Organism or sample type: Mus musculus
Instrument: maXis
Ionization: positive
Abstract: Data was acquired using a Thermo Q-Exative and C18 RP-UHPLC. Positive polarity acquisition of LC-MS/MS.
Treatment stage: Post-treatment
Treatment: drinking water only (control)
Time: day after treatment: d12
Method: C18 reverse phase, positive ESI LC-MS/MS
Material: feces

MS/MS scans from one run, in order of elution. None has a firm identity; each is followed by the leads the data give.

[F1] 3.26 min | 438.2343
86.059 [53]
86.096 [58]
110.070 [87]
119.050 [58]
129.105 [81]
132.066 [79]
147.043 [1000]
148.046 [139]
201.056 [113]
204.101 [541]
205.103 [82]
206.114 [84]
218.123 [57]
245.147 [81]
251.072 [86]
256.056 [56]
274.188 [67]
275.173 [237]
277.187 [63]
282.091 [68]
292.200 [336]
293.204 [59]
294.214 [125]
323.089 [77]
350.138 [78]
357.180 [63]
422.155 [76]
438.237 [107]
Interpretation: Small ions: 86.096 C5H12N+, 86.059 C4H8NO+. Formula: undetermined. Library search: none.

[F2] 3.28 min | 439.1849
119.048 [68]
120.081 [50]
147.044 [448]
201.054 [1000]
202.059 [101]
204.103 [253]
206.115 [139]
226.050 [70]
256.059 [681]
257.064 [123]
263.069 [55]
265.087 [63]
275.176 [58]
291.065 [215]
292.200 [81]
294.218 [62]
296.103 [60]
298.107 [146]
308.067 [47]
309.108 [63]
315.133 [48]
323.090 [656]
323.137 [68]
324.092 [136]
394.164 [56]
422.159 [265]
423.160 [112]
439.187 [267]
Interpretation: Likely formula C24H26N2O6 ([M+H]+, ion C24H27N2O6+). Confidence 0.74.
Peak assignments: 119.048 C8H7O+; 120.081 C8H10N+; 147.044 C9H7O2+; 201.054 C12H9O3+; 204.103 C12H14NO2+; 206.115 C12H16NO2+; 226.050 C13H8NO3+; 256.059 C14H10NO4+; 263.069 C17H11O3+; 265.087 C17H13O3+; 275.176 C16H23N2O2+; 291.065 C18H11O4+; 298.107 C17H16NO4+; 309.108 C14H17N2O6+; 315.133 C17H19N2O4+; 323.090 C19H15O5+; 323.137 C19H19N2O3+; 394.164 C23H24NO5+ (CH3NO lost); 422.159 C24H24NO6+ (NH3 lost); 439.187 C24H27N2O6+ precursor

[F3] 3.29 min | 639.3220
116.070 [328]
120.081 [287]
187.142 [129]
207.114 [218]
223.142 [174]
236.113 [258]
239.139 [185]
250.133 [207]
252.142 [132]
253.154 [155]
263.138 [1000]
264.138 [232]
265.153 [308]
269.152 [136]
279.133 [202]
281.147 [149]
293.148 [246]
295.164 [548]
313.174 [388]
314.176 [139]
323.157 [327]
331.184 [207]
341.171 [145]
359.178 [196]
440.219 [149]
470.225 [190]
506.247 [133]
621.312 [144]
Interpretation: Likely formula C30H46N4O11 ([M+H]+, ion C30H47N4O11+). Likely class: Carboxylic acids and derivatives. Confidence 0.89.
Peak assignments: 116.070 C5H10NO2+; 120.081 C8H10N+; 187.142 C9H19N2O2+; 207.114 C11H15N2O2+; 223.142 C12H19N2O2+; 236.113 C9H18NO6+; 239.139 C12H19N2O3+; 250.133 C16H16N3+; 252.142 C10H22NO6+; 253.154 C13H21N2O3+; 263.138 C14H19N2O3+; 265.153 C14H21N2O3+; 269.152 C18H21O2+; 279.133 C14H19N2O4+; 293.148 C15H21N2O4+; 295.164 C15H23N2O4+; 313.174 C15H25N2O5+; 341.171 C16H25N2O6+; 506.247 C25H36N3O8+; 621.312 C30H45N4O10+ (H2O lost)
Structure candidates for C30H46N4O11 [M+H]+, most likely first: CC(C)CC(NC(=O)C(NCC(=O)C(O)C(O)C(O)CO)C(C)O)C(=O)NC(Cc1ccccc1)C(=O)N1CCCC1C(=O)O (in silico) (0.18); other (0.82)
